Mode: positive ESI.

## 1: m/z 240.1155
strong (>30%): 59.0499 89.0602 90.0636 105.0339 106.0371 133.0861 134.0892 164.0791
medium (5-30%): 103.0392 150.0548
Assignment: By mass alone: 59.0499 C3H7O+. Formula: undetermined. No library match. RT 0.7 min.

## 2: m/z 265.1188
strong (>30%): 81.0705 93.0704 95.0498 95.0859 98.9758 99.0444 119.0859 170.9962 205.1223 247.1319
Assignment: Ion formula C13H17N2O4+; adduct and structure open. This scan alone may not settle the call. RT 0.7 min.
Peak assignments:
- 119.0859 C9H11+
- 99.0444 C5H7O2+
- 95.0859 C7H11+
- 95.0498 C6H7O+
- 93.0704 C7H9+
- 81.0705 C6H9+

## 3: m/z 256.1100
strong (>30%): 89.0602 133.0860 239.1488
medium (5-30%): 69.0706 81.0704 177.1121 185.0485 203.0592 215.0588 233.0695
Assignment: Likely iron adduct ion: FeC10H25O2Na+. This scan alone may not settle the call. RT 0.7 min.

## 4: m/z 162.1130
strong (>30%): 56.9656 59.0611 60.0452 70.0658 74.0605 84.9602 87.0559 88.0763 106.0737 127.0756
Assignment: Tentative composition C7H16NO3+. RT 0.7 min.

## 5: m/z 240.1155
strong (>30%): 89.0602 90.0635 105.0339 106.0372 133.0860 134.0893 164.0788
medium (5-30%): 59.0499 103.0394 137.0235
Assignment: By mass alone: 59.0499 C3H7O+. Formula: undetermined. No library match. RT 0.7 min.

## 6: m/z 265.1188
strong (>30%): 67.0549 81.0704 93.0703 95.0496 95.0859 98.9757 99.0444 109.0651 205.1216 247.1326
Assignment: Ion formula C13H17N2O4+; adduct and structure open. This scan alone may not settle the call. RT 0.7 min.
Peak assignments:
- 109.0651 C7H9O+
- 99.0444 C5H7O2+
- 95.0859 C7H11+
- 95.0496 C6H7O+
- 93.0703 C7H9+
- 81.0704 C6H9+
- 67.0549 C5H7+

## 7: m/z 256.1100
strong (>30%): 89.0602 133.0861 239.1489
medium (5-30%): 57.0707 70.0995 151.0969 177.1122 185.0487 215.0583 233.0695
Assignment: Likely iron adduct ion: FeC10H25O2Na+. This scan alone may not settle the call. RT 0.7 min.

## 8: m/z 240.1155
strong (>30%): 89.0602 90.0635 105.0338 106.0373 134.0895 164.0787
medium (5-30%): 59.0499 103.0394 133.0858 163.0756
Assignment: By mass alone: 59.0499 C3H7O+. Formula: undetermined. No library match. RT 0.7 min.

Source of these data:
Source given for the study: chemicals
Instrument: Q Exactive Plus
Sample metadata: setting: Floor surface; dose: 0.1 uM; time: 45 min; material: carnitine
Data set: Swabbing Project Massive Documents data
MassIVE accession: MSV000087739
